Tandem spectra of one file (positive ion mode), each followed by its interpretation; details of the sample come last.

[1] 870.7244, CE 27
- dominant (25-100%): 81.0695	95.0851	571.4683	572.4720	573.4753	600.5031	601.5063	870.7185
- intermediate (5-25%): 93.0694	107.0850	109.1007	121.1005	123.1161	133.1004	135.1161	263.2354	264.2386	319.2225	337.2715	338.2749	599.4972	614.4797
Best ion formula, uncertain: C53H98NaO7+. Class: Glycerolipids. The selected precursor is its M+1 isotope peak. The spectrum may be mixed. tR 14.1 min.

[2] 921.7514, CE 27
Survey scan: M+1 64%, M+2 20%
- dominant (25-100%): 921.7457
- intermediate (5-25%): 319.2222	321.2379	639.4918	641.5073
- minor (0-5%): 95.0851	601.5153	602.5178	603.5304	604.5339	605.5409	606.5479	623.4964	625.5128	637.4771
Best ion formula, uncertain: C57H102NaO7+. tR 14.1 min.
Fragment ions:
  95.0851 = C7H11+
  605.5409 = C37H74NaO4+
  637.4771 = C39H66NaO5+
  921.7457 = precursor

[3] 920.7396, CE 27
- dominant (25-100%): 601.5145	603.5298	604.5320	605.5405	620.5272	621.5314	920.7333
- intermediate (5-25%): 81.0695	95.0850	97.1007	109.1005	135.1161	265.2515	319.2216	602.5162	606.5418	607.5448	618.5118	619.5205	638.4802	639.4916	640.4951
Best ion formula, uncertain: C57H100NaO7+. The spectrum may be mixed. tR 14.1 min.

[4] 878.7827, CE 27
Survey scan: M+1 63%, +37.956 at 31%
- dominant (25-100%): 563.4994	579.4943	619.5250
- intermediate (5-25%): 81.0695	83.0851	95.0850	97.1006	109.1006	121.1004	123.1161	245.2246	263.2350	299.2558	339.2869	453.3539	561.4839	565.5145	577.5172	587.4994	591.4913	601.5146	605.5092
C54H104NO7+; most likely C54H100O7 as [M+NH4]+. No structure assigned. Class: Glycerolipids. tR 14.1 min.
Fragment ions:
  81.0695 = C6H9+
  83.0851 = C6H11+
  95.0850 = C7H11+
  97.1006 = C7H13+
  109.1006 = C8H13+
  121.1004 = C9H13+
  123.1161 = C9H15+
  245.2246 = C18H29+
  263.2350 = C18H31O+
  299.2558 = C18H35O3+
  339.2869 = C21H39O3+
  453.3539 = C27H49O5+
  561.4839 = C36H65O4+
  563.4994 = C36H67O4+
  565.5145 = C36H69O4+
  577.5172 = C37H69O4+
  579.4943 = C36H67O5+
  591.4913 = C37H67O5+
  605.5092 = C38H69O5+
  619.5250 = C39H71O5+

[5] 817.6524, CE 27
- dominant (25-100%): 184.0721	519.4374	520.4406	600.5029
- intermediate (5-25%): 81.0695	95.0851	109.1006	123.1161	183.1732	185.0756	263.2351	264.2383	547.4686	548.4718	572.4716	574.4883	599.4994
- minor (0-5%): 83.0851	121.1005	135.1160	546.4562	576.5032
Probably PC 38:1, C46H90NO8P, as [M+H]+. The selected precursor is its M+1 isotope peak. The spectrum may be mixed. tR 14.1 min.

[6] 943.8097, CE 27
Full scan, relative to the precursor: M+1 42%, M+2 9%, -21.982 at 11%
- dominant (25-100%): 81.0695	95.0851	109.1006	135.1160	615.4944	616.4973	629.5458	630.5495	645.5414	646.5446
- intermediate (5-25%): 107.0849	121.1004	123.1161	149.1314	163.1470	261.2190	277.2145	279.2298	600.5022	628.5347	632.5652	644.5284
Best ion formula, uncertain: C58H107N2O7+. Another ion of the same compound would help confirm this. tR 14.1 min.
Fragment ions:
  81.0695 = C6H9+
  95.0851 = C7H11+
  107.0849 = C8H11+
  109.1006 = C8H13+
  121.1004 = C9H13+
  123.1161 = C9H15+
  135.1160 = C10H15+
  149.1314 = C11H17+
  163.1470 = C12H19+
  261.2190 = C18H29O+
  277.2145 = C18H29O2+
  279.2298 = C18H31O2+

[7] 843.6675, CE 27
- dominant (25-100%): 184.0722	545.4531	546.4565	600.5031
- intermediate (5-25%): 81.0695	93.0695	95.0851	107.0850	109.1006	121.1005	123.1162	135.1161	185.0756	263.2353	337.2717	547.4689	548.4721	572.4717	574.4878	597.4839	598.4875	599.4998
Probably PC 40:2, C48H92NO8P, as [M+H]+. The selected precursor is its M+1 isotope peak. The spectrum may be mixed. tR 14.1 min.

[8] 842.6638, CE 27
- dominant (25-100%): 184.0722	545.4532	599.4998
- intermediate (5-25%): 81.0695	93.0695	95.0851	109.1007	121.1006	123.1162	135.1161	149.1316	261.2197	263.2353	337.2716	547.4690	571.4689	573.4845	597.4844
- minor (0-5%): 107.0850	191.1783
By mass alone: 149.1316 C11H17+, 135.1161 C10H15+, 123.1162 C9H15+, 121.1006 C9H13+, 109.1007 C8H13+, 95.0851 C7H11+, 93.0695 C7H9+, 81.0695 C6H9+. The spectrum may be mixed. tR 14.1 min.

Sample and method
Source: Helicoverpa armigera
Instrument: Thermo Fusion Tribrid Orbitrap
Study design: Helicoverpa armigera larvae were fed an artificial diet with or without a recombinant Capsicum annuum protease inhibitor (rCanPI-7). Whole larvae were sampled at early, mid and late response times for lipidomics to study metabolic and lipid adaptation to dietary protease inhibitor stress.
Sample metadata: material: whole larvae; treatment: artificial diet with rCanPI-7 protease inhibitor; time: mid response (12-24 h); method: positive mode; medium: artificial diet
Study: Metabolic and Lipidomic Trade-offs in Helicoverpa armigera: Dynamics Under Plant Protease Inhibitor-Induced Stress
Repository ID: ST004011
